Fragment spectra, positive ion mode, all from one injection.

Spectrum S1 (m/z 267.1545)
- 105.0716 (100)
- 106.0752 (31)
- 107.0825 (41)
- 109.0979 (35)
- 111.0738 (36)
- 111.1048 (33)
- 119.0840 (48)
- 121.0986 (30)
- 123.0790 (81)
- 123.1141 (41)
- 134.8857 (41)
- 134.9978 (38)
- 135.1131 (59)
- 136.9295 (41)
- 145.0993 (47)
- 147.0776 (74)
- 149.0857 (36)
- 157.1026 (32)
Losses from the precursor: C5H8O4 to 135.1131. Low-mass fragments fit 135.1131 C5H15N2O2+. Eluted at 1913 s.

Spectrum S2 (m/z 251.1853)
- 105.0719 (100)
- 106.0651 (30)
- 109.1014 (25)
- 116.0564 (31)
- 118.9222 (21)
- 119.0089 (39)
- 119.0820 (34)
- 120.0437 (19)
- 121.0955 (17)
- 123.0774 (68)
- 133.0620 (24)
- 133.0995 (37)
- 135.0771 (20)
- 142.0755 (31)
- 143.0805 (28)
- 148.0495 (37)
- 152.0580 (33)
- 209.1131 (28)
Tentative composition C12H27O5+. The call may need more than this one scan. Much of the strong signal is not assigned to this ion. Eluted at 1914 s.

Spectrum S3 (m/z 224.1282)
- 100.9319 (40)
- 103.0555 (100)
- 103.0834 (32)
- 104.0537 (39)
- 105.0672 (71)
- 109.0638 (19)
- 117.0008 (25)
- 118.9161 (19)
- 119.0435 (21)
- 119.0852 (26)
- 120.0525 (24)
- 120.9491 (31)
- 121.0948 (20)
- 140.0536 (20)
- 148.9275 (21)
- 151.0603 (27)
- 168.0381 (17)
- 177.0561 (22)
Tentative composition C12H18NO3+. Much of the strong signal is not assigned to this ion. Eluted at 1916 s.

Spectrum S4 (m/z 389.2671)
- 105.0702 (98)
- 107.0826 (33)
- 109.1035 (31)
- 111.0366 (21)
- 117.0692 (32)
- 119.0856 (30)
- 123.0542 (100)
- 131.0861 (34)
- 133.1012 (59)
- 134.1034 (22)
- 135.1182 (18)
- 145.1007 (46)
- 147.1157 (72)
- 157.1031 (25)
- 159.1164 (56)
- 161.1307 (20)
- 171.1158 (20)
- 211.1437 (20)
Tentative composition C24H37O4+. Eluted at 1919 s.

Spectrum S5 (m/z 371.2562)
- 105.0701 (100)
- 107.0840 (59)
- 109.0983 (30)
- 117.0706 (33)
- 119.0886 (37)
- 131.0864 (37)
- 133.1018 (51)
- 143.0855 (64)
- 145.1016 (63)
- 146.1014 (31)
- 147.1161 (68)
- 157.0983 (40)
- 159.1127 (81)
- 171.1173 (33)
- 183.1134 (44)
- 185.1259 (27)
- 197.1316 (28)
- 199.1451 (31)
Low-mass fragments fit 171.1173 C13H15+, 159.1127 C7H15N2O2+, 145.1016 C11H13+, 143.0855 C11H11+, 133.1018 C10H13+, 105.0701 C8H9+. Eluted at 1920 s.

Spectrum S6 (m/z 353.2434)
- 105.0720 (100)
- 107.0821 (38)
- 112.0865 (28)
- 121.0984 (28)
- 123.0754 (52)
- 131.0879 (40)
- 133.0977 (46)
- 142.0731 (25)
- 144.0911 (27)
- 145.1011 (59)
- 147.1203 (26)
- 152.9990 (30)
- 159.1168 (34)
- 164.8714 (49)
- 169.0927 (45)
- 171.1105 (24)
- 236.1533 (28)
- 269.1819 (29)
Tentative composition C19H33N2O4+. Much of the strong signal is not assigned to this ion. Eluted at 1921 s.

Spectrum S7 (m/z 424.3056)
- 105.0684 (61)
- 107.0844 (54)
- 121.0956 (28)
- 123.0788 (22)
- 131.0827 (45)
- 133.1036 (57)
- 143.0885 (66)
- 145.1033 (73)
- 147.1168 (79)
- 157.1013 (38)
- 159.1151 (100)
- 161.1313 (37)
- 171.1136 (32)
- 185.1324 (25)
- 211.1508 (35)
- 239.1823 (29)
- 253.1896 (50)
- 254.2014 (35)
Composition C24H42NO5+; not identified further. Much of the strong signal is not assigned to this ion. Eluted at 1922 s.

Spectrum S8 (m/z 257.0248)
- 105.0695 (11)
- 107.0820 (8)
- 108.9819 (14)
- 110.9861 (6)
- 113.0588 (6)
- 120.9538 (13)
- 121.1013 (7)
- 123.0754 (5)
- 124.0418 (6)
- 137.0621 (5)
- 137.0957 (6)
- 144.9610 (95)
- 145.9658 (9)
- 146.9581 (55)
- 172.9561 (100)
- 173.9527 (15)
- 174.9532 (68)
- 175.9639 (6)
Likely inorganic or metal-containing ion. (p = 0.80). Eluted at 1923 s.

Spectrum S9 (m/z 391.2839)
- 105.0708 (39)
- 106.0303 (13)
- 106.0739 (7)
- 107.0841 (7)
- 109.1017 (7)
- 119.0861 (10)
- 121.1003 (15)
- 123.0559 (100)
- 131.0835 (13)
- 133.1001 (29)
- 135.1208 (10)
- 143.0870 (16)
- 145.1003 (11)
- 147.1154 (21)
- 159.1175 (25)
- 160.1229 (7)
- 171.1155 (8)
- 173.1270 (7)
Composition C24H39O4+; not identified further. This scan alone may not settle the call. Eluted at 1925 s.

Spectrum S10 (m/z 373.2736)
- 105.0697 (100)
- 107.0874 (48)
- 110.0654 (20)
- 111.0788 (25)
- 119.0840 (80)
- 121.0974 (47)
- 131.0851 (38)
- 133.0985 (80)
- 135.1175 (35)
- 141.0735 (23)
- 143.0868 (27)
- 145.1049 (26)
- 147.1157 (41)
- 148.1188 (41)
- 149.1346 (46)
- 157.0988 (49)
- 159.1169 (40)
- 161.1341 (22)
Composition C24H37O3+; not identified further. Much of the strong signal is not assigned to this ion. Eluted at 1926 s.

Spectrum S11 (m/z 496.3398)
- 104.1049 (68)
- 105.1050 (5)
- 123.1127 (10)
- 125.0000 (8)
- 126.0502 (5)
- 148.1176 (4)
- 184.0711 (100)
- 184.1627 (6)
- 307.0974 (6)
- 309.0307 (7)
Composition C24H51NO7P+; not identified further. Eluted at 1927 s.

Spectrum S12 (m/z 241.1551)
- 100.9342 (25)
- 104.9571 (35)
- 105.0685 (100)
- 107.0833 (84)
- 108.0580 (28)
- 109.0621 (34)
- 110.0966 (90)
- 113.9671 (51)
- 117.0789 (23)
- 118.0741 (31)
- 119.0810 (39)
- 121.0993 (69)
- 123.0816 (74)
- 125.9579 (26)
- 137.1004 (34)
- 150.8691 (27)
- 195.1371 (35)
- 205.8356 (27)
Composition C12H21N2O3+; not identified further. This scan alone may not settle the call. Much of the strong signal is not assigned to this ion. Eluted at 1928 s.

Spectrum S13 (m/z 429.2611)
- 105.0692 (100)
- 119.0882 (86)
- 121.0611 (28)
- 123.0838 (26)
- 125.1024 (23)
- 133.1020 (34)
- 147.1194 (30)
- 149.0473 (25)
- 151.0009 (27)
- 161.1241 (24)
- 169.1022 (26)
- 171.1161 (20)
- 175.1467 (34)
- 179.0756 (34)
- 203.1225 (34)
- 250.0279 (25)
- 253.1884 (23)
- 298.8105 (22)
Tentative composition C24H38NaO5+. Much of the strong signal is not assigned to this ion. Eluted at 1929 s.

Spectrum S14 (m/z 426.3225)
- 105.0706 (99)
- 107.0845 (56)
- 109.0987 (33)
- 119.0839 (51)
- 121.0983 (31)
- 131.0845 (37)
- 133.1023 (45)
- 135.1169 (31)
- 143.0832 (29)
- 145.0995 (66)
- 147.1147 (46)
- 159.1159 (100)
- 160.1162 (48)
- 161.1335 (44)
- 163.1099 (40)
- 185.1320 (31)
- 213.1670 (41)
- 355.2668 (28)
Tentative composition C24H44NO5+. Much of the strong signal is not assigned to this ion. Eluted at 1934 s.

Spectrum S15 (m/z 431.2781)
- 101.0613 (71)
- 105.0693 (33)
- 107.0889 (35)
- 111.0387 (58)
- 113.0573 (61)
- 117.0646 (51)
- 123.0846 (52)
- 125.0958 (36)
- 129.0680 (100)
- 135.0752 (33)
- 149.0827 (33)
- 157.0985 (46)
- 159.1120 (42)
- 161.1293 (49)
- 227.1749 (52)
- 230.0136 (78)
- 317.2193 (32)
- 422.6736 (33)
Tentative composition C24H40NaO5+. Another ion of the same compound would help confirm this. Much of the strong signal is not assigned to this ion. Eluted at 1935 s.

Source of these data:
Listed for the study as a whole: rat, mouse
Mass spectrometer: 6530 QTOF/MS
Preparation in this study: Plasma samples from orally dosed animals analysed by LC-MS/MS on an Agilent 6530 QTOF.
Material: plasma
Time: 2 h
Data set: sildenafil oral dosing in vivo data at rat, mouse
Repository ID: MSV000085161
